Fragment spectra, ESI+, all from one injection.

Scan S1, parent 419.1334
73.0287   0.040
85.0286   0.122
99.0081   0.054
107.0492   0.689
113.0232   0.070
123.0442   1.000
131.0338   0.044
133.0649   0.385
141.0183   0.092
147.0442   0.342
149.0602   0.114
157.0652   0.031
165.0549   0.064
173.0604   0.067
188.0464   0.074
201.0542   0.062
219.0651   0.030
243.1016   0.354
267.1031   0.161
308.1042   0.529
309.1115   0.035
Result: Ion C21H23O9+, likely [M+H]+ of C21H22O9; structure open. (p = 0.89). RT = 4.5 min.
Fragment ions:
  73.0287 C3H5O2+
  85.0286 C4H5O2+
  99.0081 C4H3O3+
  107.0492 C7H7O+
  113.0232 C5H5O3+
  123.0442 C7H7O2+
  131.0338 C5H7O4+
  133.0649 C9H9O+
  141.0183 C6H5O4+
  147.0442 C9H7O2+
  149.0602 C9H9O2+
  165.0549 C9H9O3+
  173.0604 C11H9O2+
  201.0542 C12H9O3+
  243.1016 C15H15O3+
  308.1042 C19H16O4+•
Chance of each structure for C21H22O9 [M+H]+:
  48% Equol 7-O-glucuronide, O=C(O)C1OC(Oc2ccc3c(c2)OCC(c2ccc(O)cc2)C3)C(O)C(O)C1O
  11% Equol 4'-O-glucuronide, O=C(O)C1OC(Oc2ccc(C3COc4cc(O)ccc4C3)cc2)C(O)C(O)C1O
  41% not listed

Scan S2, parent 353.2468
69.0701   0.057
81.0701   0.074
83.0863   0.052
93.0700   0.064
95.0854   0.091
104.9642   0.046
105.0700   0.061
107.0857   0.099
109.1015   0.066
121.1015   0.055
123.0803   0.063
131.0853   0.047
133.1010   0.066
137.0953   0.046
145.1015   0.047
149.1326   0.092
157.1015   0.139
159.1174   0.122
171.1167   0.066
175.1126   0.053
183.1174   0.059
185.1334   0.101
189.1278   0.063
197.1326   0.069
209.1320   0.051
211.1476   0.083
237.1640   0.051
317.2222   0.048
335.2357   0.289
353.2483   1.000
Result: The ion is C24H33O2+. Class: Steroids and steroid derivatives. (p = 0.99). RT = 6.9 min.
Fragment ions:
  69.0701 C5H9+
  81.0701 C6H9+
  83.0863 C6H11+
  93.0700 C7H9+
  95.0854 C7H11+
  105.0700 C8H9+
  107.0857 C8H11+
  109.1015 C8H13+
  121.1015 C9H13+
  123.0803 C8H11O+
  131.0853 C10H11+
  133.1010 C10H13+
  137.0953 C9H13O+
  145.1015 C11H13+
  149.1326 C11H17+
  157.1015 C12H13+
  159.1174 C12H15+
  171.1167 C13H15+
  175.1126 C12H15O+
  183.1174 C14H15+
  185.1334 C14H17+
  189.1278 C13H17O+
  197.1326 C15H17+
  209.1320 C16H17+
  211.1476 C16H19+
  237.1640 C18H21+
  353.2483 precursor

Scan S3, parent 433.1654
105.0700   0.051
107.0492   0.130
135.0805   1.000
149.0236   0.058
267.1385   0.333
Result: Ranked ion formulas (unconfirmed): C26H25O6+ 0.88. Under C26H25O6+: peaks explained: 267.1385 C18H19O2+, 149.0236 C8H5O3+, 135.0805 C9H11O+, 107.0492 C7H7O+, 105.0700 C8H9+. RT = 7.6 min

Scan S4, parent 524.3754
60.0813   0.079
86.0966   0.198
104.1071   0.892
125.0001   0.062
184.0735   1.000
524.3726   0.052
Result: Ranked ion formulas (unconfirmed): C33H50NO4+ 0.24. Small ions: 104.1071 C5H14NO+, 86.0966 C5H12N+, 60.0813 C3H10N+. Commonly read as 104.1071 (choline), though other structures fit. RT = 9.4 min

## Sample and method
Organism or sample type: Mus musculus
Acquired on: Q Exactive
Preparation in this study: Microflow LC on a Q Exactive.
Study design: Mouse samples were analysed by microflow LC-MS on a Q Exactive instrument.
Method: microflow LC, Q Exactive
Dataset: 07192021 samples QE data
Repository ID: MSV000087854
